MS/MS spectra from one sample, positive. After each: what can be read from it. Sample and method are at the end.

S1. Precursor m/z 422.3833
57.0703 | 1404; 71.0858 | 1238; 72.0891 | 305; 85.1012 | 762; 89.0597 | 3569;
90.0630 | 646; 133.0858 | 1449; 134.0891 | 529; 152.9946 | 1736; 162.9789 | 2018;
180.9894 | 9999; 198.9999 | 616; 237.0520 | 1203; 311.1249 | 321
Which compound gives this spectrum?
Tentative composition C23H52NO5+. Much of the strong signal is not assigned to this ion. Eluted at 7.3 min.

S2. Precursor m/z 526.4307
57.0703 | 2497 [C4H9+]; 71.0858 | 2451 [C5H11+]; 73.0650 | 311; 85.1012 | 1728 [C6H13+]; 87.0440 | 296;
89.0597 | 9999; 99.1168 | 371; 117.0907 | 288; 133.0858 | 6645; 177.1120 | 1750;
183.2109 | 275; 283.1750 | 276; 327.2009 | 1810 [C14H31O8+]; 509.4039 | 448 [C27H57O8+]
Annotation?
Tentatively CCCCCCCCCCCCCOCCOCCOCCOCCOCCOCCOCCO or a related isomer (C27H56O8, [M+NH4]+). Class: Organooxygen compounds. Confidence 0.70. Eluted at 7.3 min.
Possible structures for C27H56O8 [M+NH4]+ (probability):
  0.70 CCCCCCCCCCCCCOCCOCCOCCOCCOCCOCCOCCO
  0.04 CC(C)CCCCCCCCCCOCCOCCOCCOCCOCCOCCOCCO
  0.26 none of these

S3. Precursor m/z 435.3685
57.0703 | 6591 [C4H9+]; 69.0701 | 600 [C5H9+]; 71.0858 | 7939 [C5H11+]; 83.0856 | 477 [C6H11+]; 85.1012 | 5234 [C6H13+];
89.0597 | 9999; 99.1166 | 585 [C7H15+]; 103.0387 | 681 [C4H7O3+]; 107.0703 | 484 [C4H11O3+]; 133.0858 | 6713;
151.0962 | 406 [C6H15O4+]; 177.1121 | 936; 195.1213 | 508; 239.1488 | 1914 [C10H23O6+]
Identity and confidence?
Tentatively CCCCCCCCCCCCCCOCCOCCOCCOCCOCCO or a related isomer (C24H50O6, [M+H]+). Confidence 0.54. Eluted at 7.4 min.
Possible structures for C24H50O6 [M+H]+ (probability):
  0.54 CCCCCCCCCCCCCCOCCOCCOCCOCCOCCO
  0.46 none of these

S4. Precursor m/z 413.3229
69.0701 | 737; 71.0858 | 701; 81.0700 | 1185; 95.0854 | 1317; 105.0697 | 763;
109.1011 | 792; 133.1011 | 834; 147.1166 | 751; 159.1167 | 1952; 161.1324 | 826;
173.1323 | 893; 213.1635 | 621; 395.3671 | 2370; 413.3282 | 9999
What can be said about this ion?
Fragments with one fitting formula: 173.1323 C13H17+, 161.1324 C12H17+, 159.1167 C12H15+, 147.1166 C11H15+, 133.1011 C10H13+, 109.1011 C8H13+, 105.0697 C8H9+, 95.0854 C7H11+, 81.0700 C6H9+, 71.0858 C5H11+, 69.0701 C5H9+. No confident formula. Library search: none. Eluted at 7.4 min.

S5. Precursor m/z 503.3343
55.0546 | 257 [C4H7+]; 59.0496 | 672 [C3H7O+]; 71.0859 | 276 [C5H11+]; 89.0595 | 1391; 133.0859 | 615;
179.0687 | 335; 217.0243 | 300; 229.2042 | 284; 315.0976 | 580; 485.3220 | 1362;
503.3343 | 9999 [C25H52KO7+ (precursor)]
Best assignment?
Ion C25H52KO7+, likely [M+K]+ of C25H52O7; structure open. This ion alone may not settle the call. Confidence 0.75. Eluted at 7.4 min.

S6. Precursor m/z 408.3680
57.0703 | 6708 [C4H9+]; 59.0495 | 1177 [C3H7O+]; 71.0858 | 7695 [C5H11+]; 85.1012 | 5654 [C6H13+]; 87.0440 | 2084 [C4H7O2+];
89.0597 | 9999; 103.0388 | 1937 [C4H7O3+]; 103.0751 | 899 [C5H11O2+]; 107.0703 | 964 [C4H11O3+]; 133.0858 | 4816;
163.0963 | 2425 [C7H15O4+]; 177.1116 | 1060; 195.1225 | 5649 [C8H19O5+]; 391.3419 | 3313 [C22H47O5+]
Which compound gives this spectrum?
Tentatively 2-[2-[2-(2-tetradecoxyethoxy)ethoxy]ethoxy]ethanol, CCCCCCCCCCCCCCOCCOCCOCCOCCO or a related isomer (C22H46O5, [M+NH4]+). Confidence 0.52. Eluted at 7.4 min.
Possible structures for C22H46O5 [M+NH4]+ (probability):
  0.20 2-[2-[2-(2-tetradecoxyethoxy)ethoxy]ethoxy]ethanol, CCCCCCCCCCCCCCOCCOCCOCCOCCO
  0.80 none of these

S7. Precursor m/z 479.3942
57.0704 | 4782 [C4H9+]; 69.0702 | 691 [C5H9+]; 71.0858 | 5268 [C5H11+]; 83.0856 | 548 [C6H11+]; 85.1013 | 3496 [C6H13+];
89.0597 | 9999; 133.0859 | 5141; 163.0152 | 1465; 177.1123 | 1286; 191.0103 | 2678;
219.0052 | 1907; 275.0676 | 597; 283.1750 | 568 [C12H27O7+]; 461.3273 | 543
Which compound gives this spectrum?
Tentatively 3,6,9,12,15,18-Hexaoxadotriacontan-1-ol, CCCCCCCCCCCCCCOCCOCCOCCOCCOCCOCCO or a related isomer (C26H54O7, [M+H]+). Class: Organooxygen compounds. Confidence 0.64. Eluted at 7.4 min.
Possible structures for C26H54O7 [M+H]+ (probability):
  0.64 3,6,9,12,15,18-Hexaoxadotriacontan-1-ol, CCCCCCCCCCCCCCOCCOCCOCCOCCOCCOCCO
  0.36 none of these

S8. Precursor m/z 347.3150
57.0704 | 9291 [C4H9+]; 69.0704 | 420 [C5H9+]; 71.0858 | 9232 [C5H11+]; 81.0701 | 384; 85.1012 | 5429 [C6H13+];
89.0597 | 9999; 99.1168 | 529 [C7H15+]; 103.0388 | 389; 107.0701 | 608 [C4H11O3+]; 107.0854 | 298;
109.1012 | 423 [C8H13+]; 113.1325 | 366; 133.0860 | 1623; 151.0964 | 4216 [C6H15O4+]
What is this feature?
Likely 2-[2-(2-tetradecoxyethoxy)ethoxy]ethanol, CCCCCCCCCCCCCCOCCOCCOCCO or a close isomer (C20H42O4, [M+H]+). Confidence 0.71. Eluted at 7.4 min.
Possible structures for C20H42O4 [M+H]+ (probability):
  0.71 2-[2-(2-tetradecoxyethoxy)ethoxy]ethanol, CCCCCCCCCCCCCCOCCOCCOCCO
  0.29 none of these

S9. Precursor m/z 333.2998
57.0704 | 3855 [C4H9+]; 69.0702 | 210; 71.0858 | 3591 [C5H11+]; 85.1013 | 2064 [C6H13+]; 89.0598 | 9999;
99.1168 | 222; 107.0703 | 487 [C4H11O3+]; 133.0859 | 1543; 151.0965 | 2976 [C6H15O4+]
Annotation?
Tentatively 2-[2-(2-tridecoxyethoxy)ethoxy]ethanol, CCCCCCCCCCCCCOCCOCCOCCO or a related isomer (C19H40O4, [M+H]+). Class: Organooxygen compounds. Confidence 0.65. Eluted at 7.5 min.
Possible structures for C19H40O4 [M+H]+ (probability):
  0.65 2-[2-(2-tridecoxyethoxy)ethoxy]ethanol, CCCCCCCCCCCCCOCCOCCOCCO
  0.04 2-[2-[2-(11-methyldodecoxy)ethoxy]ethoxy]ethanol, CC(C)CCCCCCCCCCOCCOCCOCCO
  0.31 none of these

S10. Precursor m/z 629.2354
57.0703 | 3642 [C4H9+]; 69.0702 | 502 [C5H9+]; 71.0858 | 3188 [C5H11+]; 83.0855 | 532 [C6H11+]; 85.1013 | 2785 [C6H13+];
87.0440 | 852 [C4H7O2+]; 89.0597 | 9999; 105.0335 | 557 [C7H5O+]; 117.0912 | 576 [C6H13O2+]; 133.0859 | 6215;
177.1125 | 1470; 261.1097 | 4057 [C13H18NaO4+]; 409.1255 | 1041 [C21H22NaO7+]; 629.2354 | 2004 [C34H38NaO10+ (precursor)]
Annotation?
Ion C34H38NaO10+, likely [M+Na]+ of C34H38O10; structure open. A better scan would help confirm this. Confidence 0.77. Eluted at 7.5 min.

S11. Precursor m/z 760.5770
57.0703 | 4138 [C4H9+]; 71.0858 | 4082 [C5H11+]; 73.0651 | 1016 [C4H9O+]; 83.0856 | 597 [C6H11+]; 85.1012 | 3127 [C6H13+];
87.0442 | 1307 [C4H7O2+]; 89.0598 | 9999 [C4H9O2+]; 97.1009 | 595 [C7H13+]; 103.0752 | 659 [C5H11O2+]; 117.0909 | 1163 [C6H13O2+];
133.0859 | 5947 [C6H13O3+]; 177.1121 | 1582 [C8H17O4+]; 285.2771 | 441; 559.1858 | 650
Identity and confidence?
Tentatively CCCCCCCCCCCCCCOCCOCCOCCOCCOCCOCCOCCOCCOCCOCCOCCOCCO or a related isomer (C38H78O13, [M+NH4]+). Class: Organooxygen compounds. Confidence 0.52. Eluted at 7.5 min.
Possible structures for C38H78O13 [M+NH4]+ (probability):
  0.52 CCCCCCCCCCCCCCOCCOCCOCCOCCOCCOCCOCCOCCOCCOCCOCCOCCO
  0.48 none of these

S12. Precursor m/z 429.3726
57.0704 | 4506 [C4H9+]; 69.0702 | 5844 [C5H9+]; 71.0858 | 5922 [C5H11+]; 81.0700 | 7685 [C6H9+]; 95.0855 | 9584 [C7H11+];
107.0855 | 4152 [C8H11+]; 109.1012 | 5029 [C8H13+]; 135.1167 | 4301 [C10H15+]; 147.1167 | 4082 [C11H15+]; 157.1013 | 4616 [C12H13+];
159.1169 | 4108 [C12H15+]; 393.3517 | 9999 [C29H45+]; 411.3637 | 7773; 429.3768 | 4611 [C29H49O2+ (precursor)]
What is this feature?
Ion C29H49O2+, likely [M+H]+ of C29H48O2; structure open. Confidence 0.84. Eluted at 7.5 min.
Possible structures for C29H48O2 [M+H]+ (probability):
  0.08 CCC(CCC(C)C1CCC2C3C(C=O)=C4CC(O)CCC4(C)C3CCC12C)C(C)C
  0.07 CCC(CCC(C)C1CCC2C3C(=O)C=C4CC(O)CCC4(C)C3CCC12C)C(C)C
  0.85 none of these

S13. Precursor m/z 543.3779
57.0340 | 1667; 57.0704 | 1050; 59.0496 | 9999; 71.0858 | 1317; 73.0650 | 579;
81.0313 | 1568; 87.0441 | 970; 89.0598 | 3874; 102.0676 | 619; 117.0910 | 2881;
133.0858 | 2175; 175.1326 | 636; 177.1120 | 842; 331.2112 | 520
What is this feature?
Fragments with one fitting formula: 133.0858 C6H13O3+, 117.0910 C6H13O2+, 89.0598 C4H9O2+, 87.0441 C4H7O2+, 73.0650 C4H9O+, 71.0858 C5H11+, 59.0496 C3H7O+, 57.0704 C4H9+, 57.0340 C3H5O+. Possible markers: 133.0858 (polyethylene glycol unit), 89.0598 (polyethylene glycol unit). Tentative formulas, best first: C28H57NaO6P+ (94% of fragment height). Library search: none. Eluted at 7.6 min.

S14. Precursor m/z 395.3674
57.0704 | 1423 [C4H9+]; 69.0703 | 1714 [C5H9+]; 71.0858 | 1628 [C5H11+]; 81.0700 | 3606 [C6H9+]; 95.0855 | 2519 [C7H11+];
105.0699 | 1614 [C8H9+]; 107.0855 | 1493 [C8H11+]; 109.1012 | 1590 [C8H13+]; 133.1012 | 3181 [C10H13+]; 145.1012 | 4877 [C11H13+];
147.1169 | 3210 [C11H15+]; 159.1169 | 4665 [C12H15+]; 173.1325 | 1450 [C13H17+]; 395.3672 | 9999 [C29H47+ (precursor)]
Identity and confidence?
Ion C29H47+, likely [M+H-2H2O]+ of C29H50O2; structure open. Class: Steroids and steroid derivatives. Confidence 0.86. Eluted at 7.6 min.

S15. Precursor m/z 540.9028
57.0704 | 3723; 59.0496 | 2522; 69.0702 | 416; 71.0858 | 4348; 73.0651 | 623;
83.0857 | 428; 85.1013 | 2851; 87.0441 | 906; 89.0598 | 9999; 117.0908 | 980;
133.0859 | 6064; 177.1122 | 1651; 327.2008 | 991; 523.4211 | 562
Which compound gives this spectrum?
Fragments with one fitting formula: 133.0859 C6H13O3+, 117.0908 C6H13O2+, 89.0598 C4H9O2+, 87.0441 C4H7O2+, 85.1013 C6H13+, 73.0651 C4H9O+, 71.0858 C5H11+, 59.0496 C3H7O+, 57.0704 C4H9+. Possible markers: 133.0859 (polyethylene glycol unit), 89.0598 (polyethylene glycol unit). No confident formula. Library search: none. Eluted at 7.6 min.

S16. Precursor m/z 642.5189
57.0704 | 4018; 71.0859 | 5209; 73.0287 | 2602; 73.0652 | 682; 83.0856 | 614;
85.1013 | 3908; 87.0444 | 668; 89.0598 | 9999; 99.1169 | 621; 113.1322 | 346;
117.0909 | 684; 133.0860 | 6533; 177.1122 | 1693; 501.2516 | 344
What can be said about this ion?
Fragments with one fitting formula: 133.0860 C6H13O3+, 117.0909 C6H13O2+, 99.1169 C7H15+, 89.0598 C4H9O2+, 87.0444 C4H7O2+, 85.1013 C6H13+, 83.0856 C6H11+, 73.0652 C4H9O+, 73.0287 C3H5O2+, 71.0859 C5H11+, 57.0704 C4H9+. Possible markers: 133.0860 (polyethylene glycol unit), 89.0598 (polyethylene glycol unit). No confident formula. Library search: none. Eluted at 7.6 min.

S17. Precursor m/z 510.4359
57.0704 | 5771 [C4H9+]; 69.0702 | 604 [C5H9+]; 71.0858 | 5815 [C5H11+]; 73.0287 | 953 [C3H5O2+]; 83.0857 | 791 [C6H11+];
85.1012 | 4904 [C6H13+]; 87.0442 | 686 [C4H7O2+]; 89.0598 | 9999; 99.1168 | 545 [C7H15+]; 103.0389 | 657 [C4H7O3+];
133.0859 | 5576; 177.1126 | 1401; 283.1750 | 2085 [C12H27O7+]; 493.4088 | 1039 [C27H57O7+]
Which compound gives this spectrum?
Tentatively CCCCCCCCCCCCCCCOCCOCCOCCOCCOCCOCCO or a related isomer (C27H56O7, [M+NH4]+). Confidence 0.52. Eluted at 7.6 min.
Possible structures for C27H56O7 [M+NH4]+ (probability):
  0.36 CCCCCCCCCCCCCCCOCCOCCOCCOCCOCCOCCO
  0.05 CCCCCCCCCCCCOCCOCCOCCOCCOCCOCCOC(C)C
  0.59 none of these

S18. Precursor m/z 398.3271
57.0703 | 4633 [C4H9+]; 60.0448 | 2737 [C2H6NO+]; 71.0858 | 8027 [C5H11+]; 73.0286 | 9999 [C3H5O2+]; 85.1012 | 5141 [C6H13+];
98.0599 | 4287 [C5H8NO+]; 99.0440 | 8539 [C5H7O2+]; 121.0648 | 2846 [C8H9O+]; 165.0912 | 2741 [C10H13O2+]; 227.1285 | 2922 [C12H19O4+];
264.2691 | 4001 [C18H34N+]; 362.3039 | 2281; 380.3149 | 4873 [C23H42NO3+]; 398.3263 | 5385 [C23H44NO4+ (precursor)]
Best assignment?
Tentative composition C23H44NO4+. Confidence 0.89. Eluted at 7.6 min.

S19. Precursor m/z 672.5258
57.0704 | 2715 [C4H9+]; 59.0497 | 489 [C3H7O+]; 71.0858 | 2558 [C5H11+]; 73.0651 | 810 [C4H9O+]; 85.1013 | 1977 [C6H13+];
87.0441 | 768 [C4H7O2+]; 89.0598 | 9999 [C4H9O2+]; 99.1168 | 617 [C7H15+]; 103.0756 | 575 [C5H11O2+]; 105.0332 | 501 [C7H5O+];
107.0700 | 566 [C4H11O3+]; 133.0859 | 5937 [C6H13O3+]; 154.0863 | 600 [C8H12NO2+]; 177.1123 | 1880 [C8H17O4+]
Identity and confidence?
Tentatively CCCCCCCCCCCCCCOCCOCCOCCOCCOCCOCCOCCOCCOCCOCCO or a related isomer (C34H70O11, [M+NH4]+). Class: Organooxygen compounds. Confidence 0.58. Eluted at 7.7 min.
Possible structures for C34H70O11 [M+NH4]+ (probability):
  0.58 CCCCCCCCCCCCCCOCCOCCOCCOCCOCCOCCOCCOCCOCCOCCO
  0.42 none of these

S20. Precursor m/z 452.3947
57.0704 | 3344 [C4H9+]; 69.0702 | 373; 71.0858 | 3569 [C5H11+]; 73.0651 | 437 [C4H9O+]; 85.1013 | 2524 [C6H13+];
89.0598 | 9999; 107.0702 | 370; 133.0859 | 6318; 151.0967 | 645 [C6H15O4+]; 177.1120 | 1270;
195.1226 | 483 [C8H19O5+]; 239.1488 | 3428 [C10H23O6+]; 396.2071 | 515; 435.3697 | 1543
Which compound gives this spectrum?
Likely CCCCCCCCCCCCCCOCCOCCOCCOCCOCCO or a close isomer (C24H50O6, [M+NH4]+). Class: Organooxygen compounds. Confidence 0.72. Eluted at 7.7 min.
Possible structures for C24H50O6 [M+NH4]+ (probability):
  0.72 CCCCCCCCCCCCCCOCCOCCOCCOCCOCCO
  0.28 none of these

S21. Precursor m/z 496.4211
57.0704 | 3625 [C4H9+]; 59.0496 | 934 [C3H7O+]; 71.0858 | 3889 [C5H11+]; 73.0653 | 502 [C4H9O+]; 85.1013 | 2590 [C6H13+];
87.0442 | 339; 89.0598 | 9999; 99.1169 | 441 [C7H15+]; 103.0753 | 801 [C5H11O2+]; 133.0859 | 5610;
177.1122 | 1550; 197.2267 | 362; 283.1750 | 1824 [C12H27O7+]; 479.3928 | 965 [C26H55O7+]
Annotation?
Tentatively 3,6,9,12,15,18-Hexaoxadotriacontan-1-ol, CCCCCCCCCCCCCCOCCOCCOCCOCCOCCOCCO or a related isomer (C26H54O7, [M+NH4]+). Confidence 0.58. Eluted at 7.7 min.
Possible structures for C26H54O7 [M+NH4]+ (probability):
  0.58 3,6,9,12,15,18-Hexaoxadotriacontan-1-ol, CCCCCCCCCCCCCCOCCOCCOCCOCCOCCOCCO
  0.42 none of these

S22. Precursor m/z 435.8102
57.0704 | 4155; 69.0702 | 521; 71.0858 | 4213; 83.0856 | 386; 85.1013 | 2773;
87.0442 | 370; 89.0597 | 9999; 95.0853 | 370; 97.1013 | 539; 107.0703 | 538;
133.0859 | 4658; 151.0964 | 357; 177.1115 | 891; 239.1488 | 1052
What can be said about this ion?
Fragments with one fitting formula: 133.0859 C6H13O3+, 107.0703 C4H11O3+, 97.1013 C7H13+, 89.0597 C4H9O2+, 85.1013 C6H13+, 71.0858 C5H11+, 69.0702 C5H9+, 57.0704 C4H9+. Possible markers: 133.0859 (polyethylene glycol unit), 89.0597 (polyethylene glycol unit). No confident formula. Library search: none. Eluted at 7.7 min.

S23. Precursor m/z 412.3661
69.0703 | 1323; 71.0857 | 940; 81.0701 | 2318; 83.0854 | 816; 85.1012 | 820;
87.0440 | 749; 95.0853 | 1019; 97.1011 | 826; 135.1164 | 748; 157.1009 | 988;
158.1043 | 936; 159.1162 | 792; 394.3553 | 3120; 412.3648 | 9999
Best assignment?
The ion is C29H47O+. The selected precursor is its M+1 isotope peak. Confidence 0.94. Eluted at 7.7 min.

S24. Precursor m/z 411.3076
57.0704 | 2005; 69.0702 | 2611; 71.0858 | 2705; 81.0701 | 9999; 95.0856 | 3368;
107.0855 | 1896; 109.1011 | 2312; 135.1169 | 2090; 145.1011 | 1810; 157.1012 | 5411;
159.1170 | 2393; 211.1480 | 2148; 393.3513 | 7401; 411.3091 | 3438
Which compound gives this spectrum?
Fragments with one fitting formula: 159.1170 C12H15+, 157.1012 C12H13+, 145.1011 C11H13+, 135.1169 C10H15+, 109.1011 C8H13+, 107.0855 C8H11+, 95.0856 C7H11+, 81.0701 C6H9+, 71.0858 C5H11+, 69.0702 C5H9+, 57.0704 C4H9+. No confident formula. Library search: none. Eluted at 7.8 min.

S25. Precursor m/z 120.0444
65.0389 | 1470 [C5H5+]; 92.0494 | 9496 [C6H6N+]; 110.0602 | 225; 120.0443 | 9999 [C7H6NO+ (precursor)]
What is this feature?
[M+H-H2O]+ of C7H7NO2; best candidate, uncertain: 2-Aminobenzoic acid, Nc1ccccc1C(=O)O. Confidence 0.64. Eluted at 7.8 min.
Possible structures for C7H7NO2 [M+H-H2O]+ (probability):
  0.64 2-Aminobenzoic acid, Nc1ccccc1C(=O)O
  0.36 none of these

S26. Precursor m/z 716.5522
57.0703 | 2895 [C4H9+]; 71.0858 | 2805 [C5H11+]; 73.0651 | 674 [C4H9O+]; 85.1013 | 1948 [C6H13+]; 87.0442 | 1245 [C4H7O2+];
89.0597 | 9999 [C4H9O2+]; 97.1012 | 523 [C7H13+]; 99.1167 | 339; 111.1168 | 331; 117.0909 | 933 [C6H13O2+];
133.0859 | 4873 [C6H13O3+]; 177.1115 | 1315 [C8H17O4+]; 285.2822 | 344; 690.7816 | 330
Identity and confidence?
Tentatively CCCCCCCCCCCCCCOCCOCCOCCOCCOCCOCCOCCOCCOCCOCCOCCO or a related isomer (C36H74O12, [M+NH4]+). Class: Organooxygen compounds. Confidence 0.57. Eluted at 7.8 min.
Possible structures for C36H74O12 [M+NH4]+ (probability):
  0.57 CCCCCCCCCCCCCCOCCOCCOCCOCCOCCOCCOCCOCCOCCOCCOCCO
  0.43 none of these

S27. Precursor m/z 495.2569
54.9164 | 472; 57.0705 | 649 [C4H9+]; 111.0441 | 889 [C6H7O2+]; 149.0588 | 927 [C9H9O2+]; 211.0936 | 991 [C9H16NaO4+];
301.0584 | 553; 309.0600 | 1295; 383.1304 | 2413 [C16H24NaO9+]; 439.1941 | 3318 [C20H32NaO9+]; 477.3370 | 1061;
495.2565 | 9999 [C24H40NaO9+ (precursor)]
Best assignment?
Ion C24H40NaO9+, likely [M+Na]+ of C24H40O9; structure open. This ion alone may not settle the call. Confidence 0.77. Eluted at 7.8 min.

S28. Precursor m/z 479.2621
57.0703 | 562 [C4H9+]; 71.0858 | 542 [C5H11+]; 81.0698 | 230 [C6H9+]; 85.1012 | 234 [C6H13+]; 89.0597 | 1753 [C4H9O2+];
123.0779 | 838 [C6H12NaO+]; 133.0858 | 708 [C6H13O3+]; 155.1366 | 219; 167.0676 | 351 [C7H12NaO3+]; 207.0991 | 2729 [C10H16NaO3+];
337.2353 | 372 [C18H34NaO4+]; 367.1352 | 228 [C16H24NaO8+]; 423.2000 | 1462 [C20H32NaO8+]; 479.2603 | 9999 [C24H40NaO8+ (precursor)]
Best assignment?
[M+Na]+ of C24H40O8; best candidate, uncertain: CC(C)(C)OC(=O)CCOCCOCCOCCOCCOCCOCc1ccccc1. A better scan would help confirm this. Confidence 0.53. Eluted at 7.8 min.
Possible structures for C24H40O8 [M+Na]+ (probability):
  0.53 CC(C)(C)OC(=O)CCOCCOCCOCCOCCOCCOCc1ccccc1
  0.47 none of these

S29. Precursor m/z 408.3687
57.0704 | 6078 [C4H9+]; 59.0497 | 4309 [C3H7O+]; 69.0703 | 1085 [C5H9+]; 71.0858 | 7626 [C5H11+]; 85.1012 | 4155 [C6H13+];
89.0598 | 9999; 91.0542 | 1440 [C7H7+]; 98.0601 | 1230; 103.0753 | 7143 [C5H11O2+]; 133.0860 | 5703;
147.1018 | 1504 [C7H15O3+]; 195.1227 | 5693 [C8H19O5+]; 209.1383 | 2719 [C9H21O5+]; 391.3416 | 1855 [C22H47O5+]
What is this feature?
Tentatively 1-[2-[2-[2-(2-methoxyethoxy)ethoxy]ethoxy]ethoxy]tridecane, CCCCCCCCCCCCCOCCOCCOCCOCCOC or a related isomer (C22H46O5, [M+NH4]+). Confidence 0.68. Eluted at 7.9 min.
Possible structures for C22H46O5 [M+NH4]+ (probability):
  0.68 1-[2-[2-[2-(2-methoxyethoxy)ethoxy]ethoxy]ethoxy]tridecane, CCCCCCCCCCCCCOCCOCCOCCOCCOC
  0.05 2-[2-[2-(2-tetradecoxyethoxy)ethoxy]ethoxy]ethanol, CCCCCCCCCCCCCCOCCOCCOCCOCCO
  0.27 none of these

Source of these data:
MS platform: Q Exactive
Study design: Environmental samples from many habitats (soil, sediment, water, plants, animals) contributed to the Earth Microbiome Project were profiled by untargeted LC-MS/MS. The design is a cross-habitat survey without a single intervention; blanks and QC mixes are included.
Run type: blank
Method: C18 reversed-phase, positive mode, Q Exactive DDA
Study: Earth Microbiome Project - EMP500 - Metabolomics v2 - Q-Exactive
